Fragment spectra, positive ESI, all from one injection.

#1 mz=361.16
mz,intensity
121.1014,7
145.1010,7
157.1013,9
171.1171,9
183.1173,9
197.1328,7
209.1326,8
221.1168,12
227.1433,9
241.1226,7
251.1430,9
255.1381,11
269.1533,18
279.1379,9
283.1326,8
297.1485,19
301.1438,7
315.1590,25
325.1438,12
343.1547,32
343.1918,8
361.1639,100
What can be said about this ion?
Fragments with one fitting formula: 171.1171 C13H15+, 121.1014 C9H13+. No confident formula. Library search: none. Observed at 363 s.

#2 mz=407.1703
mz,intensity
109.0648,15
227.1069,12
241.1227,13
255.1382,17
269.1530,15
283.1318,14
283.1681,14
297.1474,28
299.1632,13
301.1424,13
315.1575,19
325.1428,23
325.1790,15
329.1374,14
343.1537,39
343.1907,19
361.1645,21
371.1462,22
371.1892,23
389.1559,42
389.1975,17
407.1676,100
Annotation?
Fragments with one fitting formula: 109.0648 C7H9O+. No confident formula. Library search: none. Observed at 363 s.

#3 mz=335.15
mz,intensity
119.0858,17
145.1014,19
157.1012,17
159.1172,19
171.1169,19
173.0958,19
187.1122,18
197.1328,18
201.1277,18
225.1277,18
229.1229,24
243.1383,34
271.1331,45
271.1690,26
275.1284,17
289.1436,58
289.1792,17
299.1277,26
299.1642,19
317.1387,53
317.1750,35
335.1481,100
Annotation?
Fragments with one fitting formula: 171.1169 C13H15+, 159.1172 C12H15+, 119.0858 C9H11+. No confident formula. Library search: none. Observed at 364 s.

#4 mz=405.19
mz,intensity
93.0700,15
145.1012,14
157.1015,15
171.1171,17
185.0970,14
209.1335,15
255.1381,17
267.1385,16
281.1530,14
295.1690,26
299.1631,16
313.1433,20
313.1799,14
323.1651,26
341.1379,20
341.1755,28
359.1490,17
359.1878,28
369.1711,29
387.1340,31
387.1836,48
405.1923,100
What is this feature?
Fragments with one fitting formula: 171.1171 C13H15+, 93.0700 C7H9+. No confident formula. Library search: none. Observed at 365 s.

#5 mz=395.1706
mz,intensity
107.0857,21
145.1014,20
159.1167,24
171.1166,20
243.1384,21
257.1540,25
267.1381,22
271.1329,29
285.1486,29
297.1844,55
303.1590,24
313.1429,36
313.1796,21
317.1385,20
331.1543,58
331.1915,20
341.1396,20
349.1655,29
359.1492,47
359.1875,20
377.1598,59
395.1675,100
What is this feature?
Fragments with one fitting formula: 171.1166 C13H15+, 159.1167 C12H15+, 107.0857 C8H11+. No confident formula. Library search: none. Observed at 369 s.

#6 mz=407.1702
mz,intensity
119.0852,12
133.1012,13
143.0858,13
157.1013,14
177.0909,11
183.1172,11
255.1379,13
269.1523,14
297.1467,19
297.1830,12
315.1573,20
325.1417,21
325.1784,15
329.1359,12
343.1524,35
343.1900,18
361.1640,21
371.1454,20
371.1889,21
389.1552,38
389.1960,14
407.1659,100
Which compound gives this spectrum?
Fragments with one fitting formula: 143.0858 C11H11+, 133.1012 C10H13+, 119.0852 C9H11+. No confident formula. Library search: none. Observed at 370 s.

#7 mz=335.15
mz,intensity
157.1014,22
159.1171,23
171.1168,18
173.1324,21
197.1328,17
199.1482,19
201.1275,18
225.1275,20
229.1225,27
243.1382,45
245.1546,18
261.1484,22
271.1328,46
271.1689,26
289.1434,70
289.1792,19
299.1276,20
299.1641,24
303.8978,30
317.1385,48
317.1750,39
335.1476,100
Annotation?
Fragments with one fitting formula: 173.1324 C13H17+, 171.1168 C13H15+, 159.1171 C12H15+. No confident formula. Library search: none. Observed at 370 s.

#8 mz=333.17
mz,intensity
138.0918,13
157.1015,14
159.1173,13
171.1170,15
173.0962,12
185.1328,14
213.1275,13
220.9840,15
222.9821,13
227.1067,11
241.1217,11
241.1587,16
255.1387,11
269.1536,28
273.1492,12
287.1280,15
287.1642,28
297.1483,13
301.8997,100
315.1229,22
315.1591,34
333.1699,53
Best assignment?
Fragments with one fitting formula: 171.1170 C13H15+, 159.1173 C12H15+, 138.0918 C8H12NO+. No confident formula. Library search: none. Observed at 370 s.

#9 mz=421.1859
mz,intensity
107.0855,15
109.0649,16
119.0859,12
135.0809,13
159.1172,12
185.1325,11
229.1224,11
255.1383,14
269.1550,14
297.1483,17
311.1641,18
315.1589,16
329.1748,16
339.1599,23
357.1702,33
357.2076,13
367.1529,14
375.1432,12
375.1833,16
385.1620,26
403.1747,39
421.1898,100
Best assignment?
Fragments with one fitting formula: 159.1172 C12H15+, 135.0809 C9H11O+, 119.0859 C9H11+, 109.0649 C7H9O+, 107.0855 C8H11+. No confident formula. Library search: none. Observed at 371 s.

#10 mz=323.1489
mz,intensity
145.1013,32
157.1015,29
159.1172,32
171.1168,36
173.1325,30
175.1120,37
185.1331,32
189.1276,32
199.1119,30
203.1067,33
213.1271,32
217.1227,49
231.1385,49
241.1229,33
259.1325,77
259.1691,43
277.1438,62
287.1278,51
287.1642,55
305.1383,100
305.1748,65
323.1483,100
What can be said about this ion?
Fragments with one fitting formula: 173.1325 C13H17+, 171.1168 C13H15+, 159.1172 C12H15+. No confident formula. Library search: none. Observed at 371 s.

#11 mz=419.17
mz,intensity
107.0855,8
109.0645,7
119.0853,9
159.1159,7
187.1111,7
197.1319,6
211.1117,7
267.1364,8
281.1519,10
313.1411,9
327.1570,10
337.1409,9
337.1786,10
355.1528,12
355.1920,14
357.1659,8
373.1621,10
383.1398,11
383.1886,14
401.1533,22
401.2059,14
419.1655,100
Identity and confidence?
Fragments with one fitting formula: 119.0853 C9H11+, 107.0855 C8H11+. No confident formula. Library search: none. Observed at 371 s.

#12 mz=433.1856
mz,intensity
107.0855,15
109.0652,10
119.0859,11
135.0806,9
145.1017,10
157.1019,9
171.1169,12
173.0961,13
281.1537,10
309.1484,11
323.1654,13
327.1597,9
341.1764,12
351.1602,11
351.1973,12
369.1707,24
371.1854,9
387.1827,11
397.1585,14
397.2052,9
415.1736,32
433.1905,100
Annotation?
Fragments with one fitting formula: 171.1169 C13H15+, 135.0806 C9H11O+, 119.0859 C9H11+, 109.0652 C7H9O+, 107.0855 C8H11+. No confident formula. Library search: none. Observed at 372 s.

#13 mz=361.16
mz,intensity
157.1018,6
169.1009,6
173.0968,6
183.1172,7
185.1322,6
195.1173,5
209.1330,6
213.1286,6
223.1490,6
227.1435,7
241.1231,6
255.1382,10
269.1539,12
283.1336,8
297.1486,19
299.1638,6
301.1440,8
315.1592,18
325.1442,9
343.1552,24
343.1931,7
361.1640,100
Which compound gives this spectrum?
Fragments with one fitting formula: 169.1009 C13H13+. No confident formula. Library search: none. Observed at 375 s.

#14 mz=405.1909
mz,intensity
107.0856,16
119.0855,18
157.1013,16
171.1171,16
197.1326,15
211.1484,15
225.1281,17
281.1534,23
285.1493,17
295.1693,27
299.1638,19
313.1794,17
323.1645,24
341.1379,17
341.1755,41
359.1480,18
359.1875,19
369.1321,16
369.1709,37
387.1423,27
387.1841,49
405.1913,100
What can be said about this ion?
Fragments with one fitting formula: 171.1171 C13H15+, 119.0855 C9H11+, 107.0856 C8H11+. No confident formula. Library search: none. Observed at 376 s.

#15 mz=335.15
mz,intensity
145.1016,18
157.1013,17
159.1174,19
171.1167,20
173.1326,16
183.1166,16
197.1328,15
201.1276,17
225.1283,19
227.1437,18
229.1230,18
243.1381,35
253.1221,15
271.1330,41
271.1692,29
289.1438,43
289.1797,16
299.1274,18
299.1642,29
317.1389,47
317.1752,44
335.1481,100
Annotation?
Fragments with one fitting formula: 173.1326 C13H17+, 171.1167 C13H15+, 159.1174 C12H15+. No confident formula. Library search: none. Observed at 376 s.

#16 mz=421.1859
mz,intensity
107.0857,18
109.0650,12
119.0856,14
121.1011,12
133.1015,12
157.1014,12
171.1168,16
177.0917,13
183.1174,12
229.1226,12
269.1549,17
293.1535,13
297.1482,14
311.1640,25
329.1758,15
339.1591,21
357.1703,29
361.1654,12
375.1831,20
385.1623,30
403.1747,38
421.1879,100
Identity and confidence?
Fragments with one fitting formula: 171.1168 C13H15+, 133.1015 C10H13+, 121.1011 C9H13+, 119.0856 C9H11+, 109.0650 C7H9O+, 107.0857 C8H11+. No confident formula. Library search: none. Observed at 377 s.

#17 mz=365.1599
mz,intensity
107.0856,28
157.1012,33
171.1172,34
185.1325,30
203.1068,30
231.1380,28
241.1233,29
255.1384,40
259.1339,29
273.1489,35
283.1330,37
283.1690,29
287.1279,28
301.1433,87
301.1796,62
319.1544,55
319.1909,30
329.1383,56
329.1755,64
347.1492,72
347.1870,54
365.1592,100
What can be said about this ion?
Fragments with one fitting formula: 171.1172 C13H15+, 107.0856 C8H11+. No confident formula. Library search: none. Observed at 380 s.

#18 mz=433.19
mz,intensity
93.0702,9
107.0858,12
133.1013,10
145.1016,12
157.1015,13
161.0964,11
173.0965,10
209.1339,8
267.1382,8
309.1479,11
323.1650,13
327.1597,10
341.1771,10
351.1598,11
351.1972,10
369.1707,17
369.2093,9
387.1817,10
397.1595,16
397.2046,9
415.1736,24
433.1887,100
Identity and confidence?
Fragments with one fitting formula: 133.1013 C10H13+, 107.0858 C8H11+, 93.0702 C7H9+. No confident formula. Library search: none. Observed at 380 s.

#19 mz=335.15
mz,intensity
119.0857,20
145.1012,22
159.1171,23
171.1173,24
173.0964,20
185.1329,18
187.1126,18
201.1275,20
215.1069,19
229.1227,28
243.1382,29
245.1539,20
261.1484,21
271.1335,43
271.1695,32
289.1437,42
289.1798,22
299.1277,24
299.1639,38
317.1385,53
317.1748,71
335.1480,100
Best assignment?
Fragments with one fitting formula: 171.1173 C13H15+, 159.1171 C12H15+, 119.0857 C9H11+. No confident formula. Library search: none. Observed at 382 s.

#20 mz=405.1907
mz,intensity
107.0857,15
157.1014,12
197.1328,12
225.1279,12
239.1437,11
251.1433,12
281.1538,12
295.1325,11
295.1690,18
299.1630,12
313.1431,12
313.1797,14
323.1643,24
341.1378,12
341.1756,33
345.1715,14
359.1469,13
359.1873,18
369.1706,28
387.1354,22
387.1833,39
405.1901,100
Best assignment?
Fragments with one fitting formula: 107.0857 C8H11+. No confident formula. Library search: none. Observed at 382 s.

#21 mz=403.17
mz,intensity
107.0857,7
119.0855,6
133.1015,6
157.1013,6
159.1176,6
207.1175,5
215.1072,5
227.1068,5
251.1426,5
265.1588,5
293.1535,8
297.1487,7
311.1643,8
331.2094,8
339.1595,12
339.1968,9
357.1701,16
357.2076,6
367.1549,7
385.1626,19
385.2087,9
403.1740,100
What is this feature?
Probably not a sample metabolite as such: calcium adduct ion, CaC17H33NO5S+. Estimated probability 0.62. Observed at 382 s.

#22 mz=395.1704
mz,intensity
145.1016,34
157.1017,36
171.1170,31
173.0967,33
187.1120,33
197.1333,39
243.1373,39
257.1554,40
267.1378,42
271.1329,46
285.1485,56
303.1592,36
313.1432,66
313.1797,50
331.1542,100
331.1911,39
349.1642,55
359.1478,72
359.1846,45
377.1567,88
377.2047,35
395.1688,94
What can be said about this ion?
Fragments with one fitting formula: 171.1170 C13H15+. No confident formula. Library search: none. Observed at 383 s.

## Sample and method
Source given for the study: environmental samples
Mass spectrometer: Q Exactive
Study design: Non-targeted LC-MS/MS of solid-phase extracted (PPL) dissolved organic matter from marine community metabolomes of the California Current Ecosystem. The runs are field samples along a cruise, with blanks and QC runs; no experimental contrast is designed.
Material: seawater dissolved organic matter
Method: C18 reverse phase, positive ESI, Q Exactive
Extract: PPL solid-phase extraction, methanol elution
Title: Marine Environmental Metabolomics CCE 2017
